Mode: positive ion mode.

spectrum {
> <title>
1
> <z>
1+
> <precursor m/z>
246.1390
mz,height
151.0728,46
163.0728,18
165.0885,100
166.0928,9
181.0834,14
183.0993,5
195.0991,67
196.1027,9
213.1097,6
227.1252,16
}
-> Tentative composition C8H17N6O3+. What was isolated is the M+1 isotope of that ion. Confidence 0.60. Retention time: 0.7 min.

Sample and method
Source: Alternaria
Instrument: Q Exactive
Study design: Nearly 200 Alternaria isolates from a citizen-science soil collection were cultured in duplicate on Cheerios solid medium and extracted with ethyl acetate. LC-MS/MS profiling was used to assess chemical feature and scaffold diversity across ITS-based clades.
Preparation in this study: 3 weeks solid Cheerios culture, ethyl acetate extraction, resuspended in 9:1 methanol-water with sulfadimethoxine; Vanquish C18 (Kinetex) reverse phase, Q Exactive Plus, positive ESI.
Material: fungal culture extract
Time: 3 weeks
Method: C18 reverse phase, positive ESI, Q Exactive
Extract: ethyl acetate
Project: Chemical and Genetic Fungal Diversity
